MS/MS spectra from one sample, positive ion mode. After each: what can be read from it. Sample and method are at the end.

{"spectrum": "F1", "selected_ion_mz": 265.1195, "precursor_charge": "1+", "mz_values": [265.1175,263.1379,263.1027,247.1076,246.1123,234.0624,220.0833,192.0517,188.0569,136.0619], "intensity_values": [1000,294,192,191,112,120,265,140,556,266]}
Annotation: Best ion formula, uncertain: C13H17N2O4+. A better scan would help confirm this. Retention time: 2.4 min.

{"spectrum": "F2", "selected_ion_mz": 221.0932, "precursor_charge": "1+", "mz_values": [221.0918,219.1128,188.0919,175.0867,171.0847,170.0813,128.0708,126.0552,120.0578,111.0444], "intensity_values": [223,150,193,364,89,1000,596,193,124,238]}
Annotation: Likely formula C11H12N2O3 ([M+H]+, ion C11H13N2O3+). Retention time: 2.3 min.
Peak formulas, by exact mass: 221.0918 C11H13N2O3+ precursor; 175.0867 C10H11N2O+ loss of CH2O2; 128.0708 C6H10NO2+ loss of C5H3NO; 126.0552 C6H8NO2+ loss of C5H5NO; 120.0578 C8H8O+•; 111.0444 C6H7O2+ loss of C5H6N2O

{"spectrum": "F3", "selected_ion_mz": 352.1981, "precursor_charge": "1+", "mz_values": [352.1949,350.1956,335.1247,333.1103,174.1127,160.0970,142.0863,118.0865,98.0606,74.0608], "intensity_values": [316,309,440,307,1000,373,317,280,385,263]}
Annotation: Fragments with one fitting formula: 118.0865 C5H12NO2+, 98.0606 C5H8NO+, 74.0608 C3H8NO+. No formula scored well. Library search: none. Retention time: 2.3 min.

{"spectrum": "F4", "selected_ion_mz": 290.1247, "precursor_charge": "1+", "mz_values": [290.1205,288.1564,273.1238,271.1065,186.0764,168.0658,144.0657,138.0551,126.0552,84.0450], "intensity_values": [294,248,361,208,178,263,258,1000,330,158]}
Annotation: Likely formula C12H19NO7 ([M+H]+, ion C12H20NO7+). Retention time: 2.3 min.
Peak formulas, by exact mass: 271.1065 C12H17NO6+•; 186.0764 C8H12NO4+ loss of C4H8O3; 168.0658 C8H10NO3+ loss of C4H10O4; 144.0657 C6H10NO3+ loss of C6H10O4; 138.0551 C7H8NO2+ loss of C5H12O5; 126.0552 C6H8NO2+ loss of C6H12O5; 84.0450 C4H6NO+
Ranked candidates for C12H19NO7 [M+H]+: CC(=O)N(C(=O)C1CC1)C1C(O)OC(CO)C(O)C1O (in silico), p=0.11; C=C(C)C(=O)N(C(C)=O)C1C(O)OC(CO)C(O)C1O (in silico), p=0.03; something else, p=0.86

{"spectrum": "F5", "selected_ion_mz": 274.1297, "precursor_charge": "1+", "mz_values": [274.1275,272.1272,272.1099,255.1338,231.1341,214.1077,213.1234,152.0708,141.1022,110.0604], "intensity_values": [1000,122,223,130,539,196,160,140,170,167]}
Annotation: Precursor loses C2H4O2 to 214.1077. Fragments with one fitting formula: 110.0604 C6H8NO+. No formula scored well. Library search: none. Retention time: 2.3 min.

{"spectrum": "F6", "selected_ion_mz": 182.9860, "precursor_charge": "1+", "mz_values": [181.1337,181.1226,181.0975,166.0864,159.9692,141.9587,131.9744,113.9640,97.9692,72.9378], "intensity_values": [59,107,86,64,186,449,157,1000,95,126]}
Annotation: Reads as inorganic or metal-containing ion. Retention time: 2.3 min.

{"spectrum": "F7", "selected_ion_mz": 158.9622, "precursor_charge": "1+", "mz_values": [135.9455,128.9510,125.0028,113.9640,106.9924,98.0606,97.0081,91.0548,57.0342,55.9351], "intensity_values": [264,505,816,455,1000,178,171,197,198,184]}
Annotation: Precursor loses CH2O to 128.9510. No formula scored well. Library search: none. Retention time: 2.4 min.

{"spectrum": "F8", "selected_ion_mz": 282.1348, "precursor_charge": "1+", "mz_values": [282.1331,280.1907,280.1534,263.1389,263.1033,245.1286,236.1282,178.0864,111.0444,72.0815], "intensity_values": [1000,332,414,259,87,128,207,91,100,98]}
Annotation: Likely formula C14H19NO5 ([M+H]+, ion C14H20NO5+). Retention time: 2.4 min.

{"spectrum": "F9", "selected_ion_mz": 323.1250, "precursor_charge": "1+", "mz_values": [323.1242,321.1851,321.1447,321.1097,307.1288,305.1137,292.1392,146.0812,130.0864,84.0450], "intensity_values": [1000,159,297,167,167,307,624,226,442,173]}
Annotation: Best ion formula, uncertain: C15H19N2O6+. A better scan would help confirm this. Retention time: 2.3 min.
Peak formulas, by exact mass: 323.1242 C15H19N2O6+ precursor; 305.1137 C15H17N2O5+ loss of H2O; 146.0812 C6H12NO3+ loss of C9H7NO3; 130.0864 C6H12NO2+ loss of C9H7NO4; 84.0450 C4H6NO+

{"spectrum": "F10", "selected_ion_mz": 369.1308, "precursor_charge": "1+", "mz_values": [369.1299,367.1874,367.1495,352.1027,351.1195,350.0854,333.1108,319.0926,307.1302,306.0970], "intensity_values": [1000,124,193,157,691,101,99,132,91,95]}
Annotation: Best ion formula, uncertain: C16H21N2O8+. Retention time: 2.4 min.
Peak formulas, by exact mass: 369.1299 C16H21N2O8+ precursor; 352.1027 C16H18NO8+ loss of NH3; 351.1195 C16H19N2O7+ loss of H2O; 319.0926 C15H15N2O6+ loss of CH6O2; 307.1302 C15H19N2O5+ loss of CH2O3; 306.0970 C15H16NO6+ loss of CH5NO2

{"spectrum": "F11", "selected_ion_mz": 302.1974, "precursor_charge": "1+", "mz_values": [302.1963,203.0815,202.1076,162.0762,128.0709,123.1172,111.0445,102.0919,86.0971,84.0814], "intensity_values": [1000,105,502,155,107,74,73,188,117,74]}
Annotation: Likely formula C15H27NO5 ([M+H]+, ion C15H28NO5+). Retention time: 2.4 min.
Peak formulas, by exact mass: 302.1963 C15H28NO5+ precursor; 202.1076 C9H16NO4+ loss of C6H12O; 162.0762 C6H12NO4+ loss of C9H16O; 128.0709 C6H10NO2+ loss of C9H18O3; 123.1172 C9H15+ loss of C6H13NO5; 111.0445 C6H7O2+ loss of C9H21NO3; 102.0919 C5H12NO+; 86.0971 C5H12N+; 84.0814 C5H10N+
Ranked candidates for C15H27NO5 [M+H]+: CC1(C)CC(O)CC(C)(C)N1CCOC(=O)CCC(=O)O, p=0.13; CC1(C)CC(O)CC(C)(C)N1CCOC(=O)CCOC=O, p=0.09; something else, p=0.78

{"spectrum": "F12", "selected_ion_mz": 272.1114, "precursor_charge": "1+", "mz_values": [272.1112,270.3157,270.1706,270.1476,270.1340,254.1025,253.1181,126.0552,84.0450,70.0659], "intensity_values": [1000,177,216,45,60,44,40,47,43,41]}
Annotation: The ion is C10H19NNaO6+. Another ion of the same compound would help confirm this. Retention time: 2.4 min.

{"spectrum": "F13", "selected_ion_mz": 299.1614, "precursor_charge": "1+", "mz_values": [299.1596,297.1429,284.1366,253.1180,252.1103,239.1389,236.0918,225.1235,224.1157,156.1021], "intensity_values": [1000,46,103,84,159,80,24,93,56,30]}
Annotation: Best ion formula, uncertain: C14H23N2O5+. Retention time: 2.2 min.
Peak formulas, by exact mass: 299.1596 C14H23N2O5+ precursor; 284.1366 C13H20N2O5+•; 253.1180 C12H17N2O4+ loss of C2H6O; 252.1103 C12H16N2O4+•; 239.1389 C12H19N2O3+ loss of C2H4O2; 236.0918 C12H14NO4+ loss of C2H9NO; 225.1235 C11H17N2O3+ loss of C3H6O2; 224.1157 C11H16N2O3+•; 156.1021 C8H14NO2+ loss of C6H9NO3

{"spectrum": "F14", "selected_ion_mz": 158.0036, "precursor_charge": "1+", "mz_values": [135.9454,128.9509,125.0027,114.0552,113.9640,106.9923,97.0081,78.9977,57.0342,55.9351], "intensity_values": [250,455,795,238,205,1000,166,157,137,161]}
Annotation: Reads as inorganic or metal-containing ion. A better scan would help confirm this. Retention time: 2.3 min.

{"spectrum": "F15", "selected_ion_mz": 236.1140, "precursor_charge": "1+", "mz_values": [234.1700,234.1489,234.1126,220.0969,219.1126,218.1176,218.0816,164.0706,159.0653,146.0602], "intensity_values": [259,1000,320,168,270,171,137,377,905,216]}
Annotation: The ion is C9H18NO6+. A better scan would help confirm this. Retention time: 2.3 min.

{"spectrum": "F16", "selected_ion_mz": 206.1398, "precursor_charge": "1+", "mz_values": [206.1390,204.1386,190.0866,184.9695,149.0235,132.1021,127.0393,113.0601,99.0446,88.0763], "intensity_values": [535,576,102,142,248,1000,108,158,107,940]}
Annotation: Best ion formula, uncertain: C9H20NO4+. Retention time: 2.4 min.
Peak formulas, by exact mass: 206.1390 C9H20NO4+ precursor; 132.1021 C6H14NO2+ loss of C3H6O2; 113.0601 C6H9O2+ loss of C3H11NO2; 99.0446 C5H7O2+ loss of C4H13NO2; 88.0763 C4H10NO+ loss of C5H10O3

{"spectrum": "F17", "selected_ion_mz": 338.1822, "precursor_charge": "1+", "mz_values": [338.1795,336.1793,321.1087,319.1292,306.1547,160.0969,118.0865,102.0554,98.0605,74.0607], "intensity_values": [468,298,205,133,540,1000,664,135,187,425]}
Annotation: Best ion formula, uncertain: C14H28NO8+. Retention time: 2.3 min.
Peak formulas, by exact mass: 338.1795 C14H28NO8+ precursor; 306.1547 C13H24NO7+ loss of CH4O; 160.0969 C7H14NO3+ loss of C7H14O5; 118.0865 C5H12NO2+; 102.0554 C4H8NO2+; 98.0605 C5H8NO+; 74.0607 C3H8NO+

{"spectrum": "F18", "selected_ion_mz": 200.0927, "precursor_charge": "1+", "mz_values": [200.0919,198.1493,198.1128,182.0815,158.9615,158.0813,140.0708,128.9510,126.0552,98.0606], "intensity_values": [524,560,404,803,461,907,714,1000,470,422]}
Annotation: The ion is C9H14NO4+. Retention time: 2.4 min.
Peak formulas, by exact mass: 200.0919 C9H14NO4+ precursor; 182.0815 C9H12NO3+ loss of H2O; 158.0813 C7H12NO3+ loss of C2H2O; 140.0708 C7H10NO2+ loss of C2H4O2; 126.0552 C6H8NO2+ loss of C3H6O2; 98.0606 C5H8NO+ loss of C4H6O3

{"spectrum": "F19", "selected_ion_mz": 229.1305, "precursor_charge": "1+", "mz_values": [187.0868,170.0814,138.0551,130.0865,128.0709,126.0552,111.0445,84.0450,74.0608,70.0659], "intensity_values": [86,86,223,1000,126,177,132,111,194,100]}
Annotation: Best ion formula, uncertain: C9H17N4O3+. This spectrum alone may not be enough to confirm it. Retention time: 2.3 min.
Peak formulas, by exact mass: 170.0814 C8H12NO3+ loss of CH5N3; 138.0551 C7H8NO2+ loss of C2H9N3O; 130.0865 C6H12NO2+ loss of C3H5N3O; 128.0709 C6H10NO2+ loss of C3H7N3O; 126.0552 C6H8NO2+ loss of C3H9N3O; 111.0445 C6H7O2+ loss of C3H10N4O; 84.0450 C4H6NO+ loss of C5H11N3O2; 74.0608 C3H8NO+ loss of C6H9N3O2; 70.0659 C4H8N+ loss of C5H9N3O3

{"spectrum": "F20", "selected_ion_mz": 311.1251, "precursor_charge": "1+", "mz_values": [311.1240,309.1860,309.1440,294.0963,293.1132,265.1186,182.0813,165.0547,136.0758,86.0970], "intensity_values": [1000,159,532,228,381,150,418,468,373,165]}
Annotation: The ion is C14H19N2O6+. Class: Carboxylic acids and derivatives. Retention time: 2.2 min.
Peak formulas, by exact mass: 311.1240 C14H19N2O6+ precursor; 294.0963 C14H16NO6+ loss of NH3; 293.1132 C14H17N2O5+ loss of H2O; 265.1186 C13H17N2O4+ loss of CH2O2; 182.0813 C9H12NO3+ loss of C5H7NO3; 165.0547 C9H9O3+ loss of C5H10N2O3; 136.0758 C8H10NO+ loss of C6H9NO5; 86.0970 C5H12N+

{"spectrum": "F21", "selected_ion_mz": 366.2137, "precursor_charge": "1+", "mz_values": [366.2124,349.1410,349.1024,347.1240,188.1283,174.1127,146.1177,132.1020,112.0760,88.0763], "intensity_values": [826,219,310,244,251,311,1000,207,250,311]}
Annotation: Fragments with one fitting formula: 112.0760 C6H10NO+, 88.0763 C4H10NO+. Ranked ion formulas (unconfirmed): C16H32NO8+ (score 0.42, explains 72%). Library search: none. Retention time: 2.3 min.

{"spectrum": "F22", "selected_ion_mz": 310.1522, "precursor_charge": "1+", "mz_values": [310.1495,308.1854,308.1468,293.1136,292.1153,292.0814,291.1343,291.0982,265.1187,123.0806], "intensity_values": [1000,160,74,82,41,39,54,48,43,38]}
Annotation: Reads as metal adduct ion. Retention time: 2.4 min.

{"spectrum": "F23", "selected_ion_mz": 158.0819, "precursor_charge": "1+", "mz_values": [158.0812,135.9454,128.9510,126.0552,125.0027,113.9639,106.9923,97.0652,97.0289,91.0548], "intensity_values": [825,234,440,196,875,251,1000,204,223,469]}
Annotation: Likely formula C7H11NO3 ([M+H]+, ion C7H12NO3+). Some main peaks are unassigned, so the spectrum may be mixed. Retention time: 2.4 min.

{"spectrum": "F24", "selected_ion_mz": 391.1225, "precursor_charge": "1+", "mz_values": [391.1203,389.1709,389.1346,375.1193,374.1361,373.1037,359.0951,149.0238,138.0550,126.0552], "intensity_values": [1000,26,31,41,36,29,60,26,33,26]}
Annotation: Precursor loses CH4O to 359.0951. No formula scored well. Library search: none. Retention time: 2.4 min.

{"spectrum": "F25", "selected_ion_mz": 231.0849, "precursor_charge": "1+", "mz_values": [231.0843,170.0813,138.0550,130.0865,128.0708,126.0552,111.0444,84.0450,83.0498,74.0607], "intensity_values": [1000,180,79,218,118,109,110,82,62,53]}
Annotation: Fragments with one fitting formula: 111.0444 C6H7O2+, 84.0450 C4H6NO+, 83.0498 C5H7O+, 74.0607 C3H8NO+. Possible markers: 84.0450 (glutamate or glutamine fragment). No formula scored well. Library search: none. Retention time: 2.4 min.

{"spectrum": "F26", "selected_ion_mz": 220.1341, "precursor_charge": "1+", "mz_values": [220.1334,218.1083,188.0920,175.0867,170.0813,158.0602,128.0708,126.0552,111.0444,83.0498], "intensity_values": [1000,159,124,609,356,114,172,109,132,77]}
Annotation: The ion is C13H18NO2+. A better scan would help confirm this. Retention time: 2.4 min.

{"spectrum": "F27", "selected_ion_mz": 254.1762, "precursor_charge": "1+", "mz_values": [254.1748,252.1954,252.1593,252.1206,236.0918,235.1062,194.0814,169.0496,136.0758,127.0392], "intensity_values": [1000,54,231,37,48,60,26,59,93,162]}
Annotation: Best ion formula, uncertain: C14H24NO3+. Retention time: 2.3 min.

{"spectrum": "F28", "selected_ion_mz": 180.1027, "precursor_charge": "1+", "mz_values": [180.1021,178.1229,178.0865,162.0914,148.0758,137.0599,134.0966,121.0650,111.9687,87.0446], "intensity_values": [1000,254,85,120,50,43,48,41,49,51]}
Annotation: The ion is C10H14NO2+. Retention time: 2.3 min.
Peak formulas, by exact mass: 180.1021 C10H14NO2+ precursor; 162.0914 C10H12NO+ loss of H2O; 148.0758 C9H10NO+ loss of CH4O; 137.0599 C8H9O2+ loss of C2H5N; 134.0966 C9H12N+ loss of CH2O2; 121.0650 C8H9O+ loss of C2H5NO; 87.0446 C4H7O2+ loss of C6H7N

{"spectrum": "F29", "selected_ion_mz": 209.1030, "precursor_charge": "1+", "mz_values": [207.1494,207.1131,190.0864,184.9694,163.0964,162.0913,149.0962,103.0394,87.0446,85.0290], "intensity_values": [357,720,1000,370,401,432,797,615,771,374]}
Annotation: Best ion formula, uncertain: C8H17O6+. Retention time: 2.4 min.

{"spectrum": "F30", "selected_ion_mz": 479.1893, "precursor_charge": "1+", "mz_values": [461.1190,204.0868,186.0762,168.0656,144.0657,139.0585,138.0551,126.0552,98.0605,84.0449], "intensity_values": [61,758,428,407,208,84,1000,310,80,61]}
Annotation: Likely (NAG)(NAM)-None, CC(=O)NC1C(OC2C(CO)OC(O)C(NC(C)=O)C2OC(C)C(=O)O)OC(CO)C(O)C1O or a close isomer (C19H32N2O13, [M+H-H2O]+). Retention time: 2.2 min.
Peak formulas, by exact mass: 204.0868 C8H14NO5+; 186.0762 C8H12NO4+; 168.0656 C8H10NO3+; 144.0657 C6H10NO3+; 138.0551 C7H8NO2+; 126.0552 C6H8NO2+; 98.0605 C5H8NO+; 84.0449 C4H6NO+
Ranked candidates: (NAG)(NAM)-None, CC(=O)NC1C(OC2C(CO)OC(O)C(NC(C)=O)C2OC(C)C(=O)O)OC(CO)C(O)C1O as [M+H-H2O]+, p=0.47; (NAG)(anNAM)-None, CC(=O)NC1C(OC2C3COC(O3)C(NC(C)=O)C2OC(C)C(=O)O)OC(CO)C(O)C1O as [M+H]+, p=0.07; beta-MurNAc-(1->4)-GlcpNAc, CC(=O)NC1C(O)OC(CO)C(OC2OC(CO)C(O)C(OC(C)C(=O)O)C2NC(C)=O)C1O as [M+H-H2O]+, p=0.07; CC(=O)NC1C(OC(=O)C(C)OC2C(O)C(CO)OC(O)C2NC(C)=O)OC(CO)C(O)C1O as [M+H-H2O]+, p=0.03; something else, p=0.36

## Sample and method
Listed for the study as a whole: Synechococcus, environmental samples
Instrument: Q Exactive HF-X
Preparation in this study: Solid-phase extracted (PPL) marine DOM samples; LC-MS/MS on Q Exactive HF-X, positive ionisation, MS2 acquisition.
Method: positive mode, MS2, Q Exactive HF-X
Data set: DOM Interlab-LCMS 2021 - lab 18
Repository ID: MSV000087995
